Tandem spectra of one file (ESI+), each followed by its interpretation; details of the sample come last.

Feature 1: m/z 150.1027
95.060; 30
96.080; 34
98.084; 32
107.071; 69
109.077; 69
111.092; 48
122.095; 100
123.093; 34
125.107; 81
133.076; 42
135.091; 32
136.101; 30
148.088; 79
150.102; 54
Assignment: Best ion formula, uncertain: C8H12N3+. Retention time: 12.2 min.

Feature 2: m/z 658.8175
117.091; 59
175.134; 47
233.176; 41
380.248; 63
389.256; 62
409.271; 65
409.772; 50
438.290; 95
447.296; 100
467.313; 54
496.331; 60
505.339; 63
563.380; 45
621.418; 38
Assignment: Not annotated. Retention time: 11.3 min.

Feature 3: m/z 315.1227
84.961; 3
105.034; 40 [C7H5O+]
106.037; 3
149.060; 100 [C9H9O2+]
150.063; 10
174.902; 3
210.921; 2
Assignment: [M+H]+ of C18H18O5; probably Diethylene glycol dibenzoate, O=C(OCCOCCOC(=O)c1ccccc1)c1ccccc1 or a near isomer. Retention time: 12.5 min.
Possible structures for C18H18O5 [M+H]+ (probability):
  Diethylene glycol dibenzoate, O=C(OCCOCCOC(=O)c1ccccc1)c1ccccc1 (0.42)
  something else (0.58)

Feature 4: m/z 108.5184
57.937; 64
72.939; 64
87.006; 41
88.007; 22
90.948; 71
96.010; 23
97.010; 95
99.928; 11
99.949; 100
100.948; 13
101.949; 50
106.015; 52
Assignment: Reads as inorganic or metal-containing ion. This scan alone may not settle the call. Retention time: 12.2 min.

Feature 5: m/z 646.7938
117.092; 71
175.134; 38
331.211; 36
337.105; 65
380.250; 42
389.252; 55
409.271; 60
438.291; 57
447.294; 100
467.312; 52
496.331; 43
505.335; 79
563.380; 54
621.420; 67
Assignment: Low-mass fragments fit 117.092 C6H13O2+. Retention time: 10.9 min.

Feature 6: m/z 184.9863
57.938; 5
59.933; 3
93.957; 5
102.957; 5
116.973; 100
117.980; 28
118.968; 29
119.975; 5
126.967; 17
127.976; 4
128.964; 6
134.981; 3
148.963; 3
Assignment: Reads as inorganic or metal-containing ion. Retention time: 11.7 min.

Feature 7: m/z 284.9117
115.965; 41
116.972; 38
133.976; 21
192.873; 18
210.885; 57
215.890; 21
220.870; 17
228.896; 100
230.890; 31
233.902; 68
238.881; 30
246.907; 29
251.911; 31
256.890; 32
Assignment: Reads as inorganic or metal-containing ion. Retention time: 10.9 min.

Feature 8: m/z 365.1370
105.035; 10 [C7H5O+]
243.100; 5 [C13H16NaO3+]
363.174; 3
363.203; 3
365.137; 100 [C20H22NaO5+ (precursor)]
Assignment: Best ion formula, uncertain: C20H22NaO5+. This scan alone may not settle the call. Retention time: 11.9 min.
Possible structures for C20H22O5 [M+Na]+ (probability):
  Di(propylene glycol) dibenzoate, CC(COCC(C)OC(=O)c1ccccc1)OC(=O)c1ccccc1 (0.34)
  3-(2-benzoyloxypropoxy)propyl benzoate, CC(COCCCOC(=O)c1ccccc1)OC(=O)c1ccccc1 (0.04)
  2-(2-benzoyloxypropoxy)propyl benzoate, CC(COC(=O)c1ccccc1)OCC(C)OC(=O)c1ccccc1 (0.04)
  something else (0.58)

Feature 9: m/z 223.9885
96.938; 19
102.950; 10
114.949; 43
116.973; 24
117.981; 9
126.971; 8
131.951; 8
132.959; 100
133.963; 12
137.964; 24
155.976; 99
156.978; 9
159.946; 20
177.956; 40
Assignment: Reads as inorganic or metal-containing ion. Retention time: 12.1 min.

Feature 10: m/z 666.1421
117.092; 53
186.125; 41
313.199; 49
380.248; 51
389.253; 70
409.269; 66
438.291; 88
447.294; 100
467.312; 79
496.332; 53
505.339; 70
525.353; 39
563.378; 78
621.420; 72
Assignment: Low-mass fragments fit 117.092 C6H13O2+. Retention time: 11.2 min.

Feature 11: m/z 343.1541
105.034; 94 [C7H5O+]
106.036; 11
149.061; 5 [C9H9O2+]
150.983; 3
163.075; 100 [C10H11O2+]
164.080; 7
168.994; 3
283.028; 3
Assignment: Tentatively Di(propylene glycol) dibenzoate, CC(COCC(C)OC(=O)c1ccccc1)OC(=O)c1ccccc1 (C20H22O5, [M+H]+). Retention time: 12.5 min.
Possible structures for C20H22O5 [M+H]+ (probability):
  Di(propylene glycol) dibenzoate, CC(COCC(C)OC(=O)c1ccccc1)OC(=O)c1ccccc1 (0.61)
  2-(2-benzoyloxypropoxy)propyl benzoate, CC(COC(=O)c1ccccc1)OCC(C)OC(=O)c1ccccc1 (0.11)
  3-(3-benzoyloxypropoxy)propyl benzoate, O=C(OCCCOCCCOC(=O)c1ccccc1)c1ccccc1 (0.10)
  2-(1-benzoyloxypropan-2-yloxy)propyl benzoate, CC(COC(=O)c1ccccc1)OC(C)COC(=O)c1ccccc1 (0.09)
  something else (0.09)

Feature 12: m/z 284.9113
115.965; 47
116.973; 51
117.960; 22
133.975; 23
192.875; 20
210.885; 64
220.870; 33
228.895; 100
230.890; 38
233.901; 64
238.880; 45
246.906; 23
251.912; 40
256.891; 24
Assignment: Reads as inorganic or metal-containing ion. Retention time: 11.5 min.

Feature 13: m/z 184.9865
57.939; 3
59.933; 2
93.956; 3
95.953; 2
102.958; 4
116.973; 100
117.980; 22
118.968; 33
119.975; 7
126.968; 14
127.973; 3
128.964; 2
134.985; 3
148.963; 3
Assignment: Reads as inorganic or metal-containing ion. Retention time: 10.9 min.

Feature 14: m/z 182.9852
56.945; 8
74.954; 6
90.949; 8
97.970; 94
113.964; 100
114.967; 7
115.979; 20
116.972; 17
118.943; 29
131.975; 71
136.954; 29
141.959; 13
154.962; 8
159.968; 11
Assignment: Reads as inorganic or metal-containing ion. Retention time: 12.4 min.

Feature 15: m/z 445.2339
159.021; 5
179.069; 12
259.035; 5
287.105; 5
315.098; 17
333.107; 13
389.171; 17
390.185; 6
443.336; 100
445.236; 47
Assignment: Best ion formula, uncertain: C20H39NaO7P+. Retention time: 11.0 min.

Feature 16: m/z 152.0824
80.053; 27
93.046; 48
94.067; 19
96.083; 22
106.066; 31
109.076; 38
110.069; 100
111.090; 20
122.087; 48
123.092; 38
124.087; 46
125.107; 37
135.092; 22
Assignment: Composition C7H10N3O+; not identified further. This scan alone may not settle the call. Much of the strong signal is not assigned to this ion. Retention time: 12.1 min.

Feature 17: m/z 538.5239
236.241; 6
252.269; 10 [C17H34N+]
253.272; 4
264.270; 100 [C18H34N+]
265.273; 16
282.281; 17 [C18H36NO+]
283.280; 4
336.801; 8
363.792; 4
381.802; 12
426.800; 12
444.811; 5
489.807; 4
520.520; 4
Assignment: Tentatively the lipid Cer 34:1;O2 (C34H67NO3, [M+H]+). This scan alone may not settle the call. Retention time: 10.9 min.

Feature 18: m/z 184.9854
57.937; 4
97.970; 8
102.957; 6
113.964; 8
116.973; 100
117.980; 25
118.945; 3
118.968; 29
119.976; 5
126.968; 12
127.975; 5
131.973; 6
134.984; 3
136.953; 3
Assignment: Reads as inorganic or metal-containing ion. Retention time: 12.2 min.

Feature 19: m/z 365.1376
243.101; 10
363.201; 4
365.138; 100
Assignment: Best ion formula, uncertain: C20H22NaO5+. This scan alone may not settle the call. Retention time: 10.9 min.

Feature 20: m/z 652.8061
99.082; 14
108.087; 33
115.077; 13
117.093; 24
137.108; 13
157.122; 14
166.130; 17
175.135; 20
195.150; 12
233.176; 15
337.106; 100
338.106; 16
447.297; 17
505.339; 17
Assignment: Low-mass fragments fit 137.108 C8H13N2+. Retention time: 11.2 min.

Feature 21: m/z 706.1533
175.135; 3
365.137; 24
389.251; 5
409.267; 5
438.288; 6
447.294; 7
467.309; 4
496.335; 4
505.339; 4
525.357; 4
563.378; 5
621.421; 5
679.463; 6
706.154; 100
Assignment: Not annotated. Retention time: 11.8 min.

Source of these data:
Organism: Homo sapiens
MS platform: maXis
Preparation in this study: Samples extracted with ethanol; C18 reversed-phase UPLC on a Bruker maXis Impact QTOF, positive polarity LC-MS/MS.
Run details: method: C18 RP-UPLC maXis Impact positive mode; material: feces; clinical group: healthy late preterm infant
Repository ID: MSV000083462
